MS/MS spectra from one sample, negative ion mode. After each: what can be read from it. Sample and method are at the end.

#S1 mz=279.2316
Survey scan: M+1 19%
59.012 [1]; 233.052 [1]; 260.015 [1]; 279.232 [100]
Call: The ion is C18H31O2-. A better scan would help confirm this. tR 98 s. CE 35.

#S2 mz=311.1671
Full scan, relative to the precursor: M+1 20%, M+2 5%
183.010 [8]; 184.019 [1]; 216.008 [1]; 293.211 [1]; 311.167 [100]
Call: The ion is C17H27O3S-. A better scan would help confirm this. tR 98 s. CE 35.

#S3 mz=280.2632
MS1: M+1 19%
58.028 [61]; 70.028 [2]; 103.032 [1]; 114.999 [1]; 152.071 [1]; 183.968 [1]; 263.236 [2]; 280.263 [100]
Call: The ion is C18H34NO-. tR 104 s. CE 35.

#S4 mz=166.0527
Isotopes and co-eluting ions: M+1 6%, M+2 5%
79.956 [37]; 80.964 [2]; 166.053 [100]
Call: Likely inorganic or metal-containing ion. A better scan would help confirm this. tR 104 s. CE 35.

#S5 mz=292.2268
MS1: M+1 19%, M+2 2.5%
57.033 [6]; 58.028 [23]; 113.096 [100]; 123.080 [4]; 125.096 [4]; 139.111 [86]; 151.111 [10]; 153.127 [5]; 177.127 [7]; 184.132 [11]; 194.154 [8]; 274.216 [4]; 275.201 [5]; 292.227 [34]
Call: Assigned ions: 275.201 C18H27O2-, 194.154 C12H20NO-. The ion is C18H30NO2-. Much of the strong signal is not assigned to this ion. tR 107 s. CE 35.

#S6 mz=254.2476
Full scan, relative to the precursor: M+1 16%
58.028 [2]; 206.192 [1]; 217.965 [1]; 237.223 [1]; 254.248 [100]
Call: Precursor loses NH3 to 237.223. Fragment formulas: 237.223 C16H29O-, 206.192 C14H24N-. C16H32NO-; most likely C16H33NO as [M-H]-. No structure assigned. tR 110 s. CE 35.

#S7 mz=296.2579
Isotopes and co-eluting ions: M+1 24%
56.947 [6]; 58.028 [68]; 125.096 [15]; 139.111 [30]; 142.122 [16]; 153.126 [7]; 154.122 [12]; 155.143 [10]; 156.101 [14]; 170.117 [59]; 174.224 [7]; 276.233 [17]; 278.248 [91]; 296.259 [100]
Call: Precursor loses H2O to 278.248. A weak lead: FA 18:1;O amide, C18H35NO2, [M-H]-. tR 112 s. CE 35.

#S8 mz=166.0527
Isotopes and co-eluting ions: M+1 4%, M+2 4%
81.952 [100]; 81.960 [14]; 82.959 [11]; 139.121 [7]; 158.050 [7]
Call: Likely inorganic or metal-containing ion. tR 115 s. CE 35.

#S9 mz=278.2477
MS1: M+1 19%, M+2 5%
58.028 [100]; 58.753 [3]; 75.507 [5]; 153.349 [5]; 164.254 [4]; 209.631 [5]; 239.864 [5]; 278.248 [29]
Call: Best ion formula, uncertain: C18H32NO-. A better scan would help confirm this. Much of the strong signal is not assigned to this ion. tR 116 s. CE 35.

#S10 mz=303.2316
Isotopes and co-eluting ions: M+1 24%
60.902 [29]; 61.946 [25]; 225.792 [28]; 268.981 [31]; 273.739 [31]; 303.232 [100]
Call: Best ion formula, uncertain: C20H31O2-. Much of the strong signal is not assigned to this ion. tR 119 s. CE 35.

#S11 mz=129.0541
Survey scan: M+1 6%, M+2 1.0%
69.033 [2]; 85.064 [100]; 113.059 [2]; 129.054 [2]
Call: Precursor loses CO2 to 85.064. C6H9O3-; most likely C6H10O3 as [M-H]-. No structure assigned. tR 122 s. CE 35.

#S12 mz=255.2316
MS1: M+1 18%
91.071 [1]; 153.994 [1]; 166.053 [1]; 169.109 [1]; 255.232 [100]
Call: Best ion formula, uncertain: C16H31O2-. tR 131 s. CE 35.

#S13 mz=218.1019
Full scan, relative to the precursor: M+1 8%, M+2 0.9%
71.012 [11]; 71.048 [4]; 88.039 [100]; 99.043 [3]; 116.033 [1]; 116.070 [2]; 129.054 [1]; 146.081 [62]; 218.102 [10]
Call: [M-H]- of C9H17NO5: pantothenic acid, CC(C)(CO)C(O)C(=O)NCCC(=O)O. tR 134 s. CE 35.

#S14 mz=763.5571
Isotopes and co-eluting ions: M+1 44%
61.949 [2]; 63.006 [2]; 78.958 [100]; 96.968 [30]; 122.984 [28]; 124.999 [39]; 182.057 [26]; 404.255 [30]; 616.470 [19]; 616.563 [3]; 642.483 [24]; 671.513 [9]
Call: Peaks explained: 616.470 C34H67NO6P-, 404.255 C20H39NO5P-, 124.999 C4HN2O3-. Best ion formula, uncertain: C40H80N2O9P-. Much of the strong signal is not assigned to this ion. tR 138 s. CE 35.

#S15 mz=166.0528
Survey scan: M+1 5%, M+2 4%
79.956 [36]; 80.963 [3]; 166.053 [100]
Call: Likely inorganic or metal-containing ion. A better scan would help confirm this. tR 141 s. CE 35.

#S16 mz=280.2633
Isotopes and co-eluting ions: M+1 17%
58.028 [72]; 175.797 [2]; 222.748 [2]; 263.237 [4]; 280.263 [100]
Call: Best ion formula, uncertain: C18H34NO-. tR 141 s. CE 35.

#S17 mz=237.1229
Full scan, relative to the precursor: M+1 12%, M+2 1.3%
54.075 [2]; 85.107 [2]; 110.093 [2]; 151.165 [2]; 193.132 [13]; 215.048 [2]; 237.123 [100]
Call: Best ion formula, uncertain: C12H17N2O3-. A better scan would help confirm this. tR 145 s. CE 35.

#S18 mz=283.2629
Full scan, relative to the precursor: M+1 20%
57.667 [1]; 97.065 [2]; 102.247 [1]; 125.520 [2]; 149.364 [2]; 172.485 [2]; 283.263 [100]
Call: The ion is C18H35O2-. A better scan would help confirm this. tR 148 s. CE 35.

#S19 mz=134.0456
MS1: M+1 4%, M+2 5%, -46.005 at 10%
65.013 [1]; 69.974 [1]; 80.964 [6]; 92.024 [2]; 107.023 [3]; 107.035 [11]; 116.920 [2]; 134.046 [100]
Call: Precursor loses HCN to 107.035. Small ions: 107.035 C3H7O4-. No formula scored well. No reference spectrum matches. tR 148 s. CE 35.

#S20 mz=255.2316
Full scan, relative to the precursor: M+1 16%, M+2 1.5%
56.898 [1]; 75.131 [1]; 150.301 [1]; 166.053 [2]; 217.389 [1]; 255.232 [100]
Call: Best ion formula, uncertain: C16H31O2-. A better scan would help confirm this. tR 155 s. CE 35.

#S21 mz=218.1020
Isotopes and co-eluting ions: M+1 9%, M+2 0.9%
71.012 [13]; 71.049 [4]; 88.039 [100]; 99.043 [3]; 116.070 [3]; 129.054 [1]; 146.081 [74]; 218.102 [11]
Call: [M-H]- of C9H17NO5: pantothenic acid, CC(C)(CO)C(O)C(=O)NCCC(=O)O. tR 158 s. CE 35.

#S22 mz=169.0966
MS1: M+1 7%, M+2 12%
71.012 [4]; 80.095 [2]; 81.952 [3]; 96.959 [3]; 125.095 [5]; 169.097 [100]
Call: Best ion formula, uncertain: C8H13N2O2-. The call may need more than this one scan. tR 162 s. CE 35.

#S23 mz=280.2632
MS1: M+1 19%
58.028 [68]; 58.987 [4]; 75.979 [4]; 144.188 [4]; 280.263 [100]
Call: Best ion formula, uncertain: C18H34NO-. tR 165 s. CE 35.

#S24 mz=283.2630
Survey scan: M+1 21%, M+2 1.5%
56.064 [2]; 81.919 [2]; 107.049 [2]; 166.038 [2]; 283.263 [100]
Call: Best ion formula, uncertain: C18H35O2-. tR 172 s. CE 35.

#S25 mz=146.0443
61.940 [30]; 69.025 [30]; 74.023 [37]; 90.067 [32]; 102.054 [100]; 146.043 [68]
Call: Precursor loses CO2 to 102.054. The ion is C5H8NO4-. A better scan would help confirm this. The spectrum may be mixed. tR 172 s. CE 35.

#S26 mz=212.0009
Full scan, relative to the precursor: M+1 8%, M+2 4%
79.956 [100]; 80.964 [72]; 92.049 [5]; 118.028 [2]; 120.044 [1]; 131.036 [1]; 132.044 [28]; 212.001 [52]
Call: Precursor loses SO3 to 132.044. The ion is C8H6NO4S-. A better scan would help confirm this. Much of the strong signal is not assigned to this ion. tR 175 s. CE 35.

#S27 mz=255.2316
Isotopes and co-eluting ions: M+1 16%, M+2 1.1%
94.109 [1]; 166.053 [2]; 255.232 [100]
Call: The ion is C16H31O2-. A better scan would help confirm this. tR 178 s. CE 35.

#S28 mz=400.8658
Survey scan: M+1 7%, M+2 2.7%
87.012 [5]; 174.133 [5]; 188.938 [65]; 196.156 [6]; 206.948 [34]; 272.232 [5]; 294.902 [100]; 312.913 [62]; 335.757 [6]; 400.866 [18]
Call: Likely inorganic or metal-containing ion. tR 179 s. CE 35.

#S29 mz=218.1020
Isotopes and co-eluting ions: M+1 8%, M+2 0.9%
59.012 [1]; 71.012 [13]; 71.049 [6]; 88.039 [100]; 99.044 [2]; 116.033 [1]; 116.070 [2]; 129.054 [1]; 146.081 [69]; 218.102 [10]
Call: [M-H]- of C9H17NO5: pantothenic acid, CC(C)(CO)C(O)C(=O)NCCC(=O)O. tR 182 s. CE 35.

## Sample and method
Sample origin: Mus musculus
MS platform: Thermo Q Exactive Orbitrap
Preparation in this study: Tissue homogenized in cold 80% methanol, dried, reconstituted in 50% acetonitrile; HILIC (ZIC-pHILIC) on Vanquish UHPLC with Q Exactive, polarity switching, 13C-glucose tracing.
Material: placenta
Genotype: Akita (diabetic dam)
Method: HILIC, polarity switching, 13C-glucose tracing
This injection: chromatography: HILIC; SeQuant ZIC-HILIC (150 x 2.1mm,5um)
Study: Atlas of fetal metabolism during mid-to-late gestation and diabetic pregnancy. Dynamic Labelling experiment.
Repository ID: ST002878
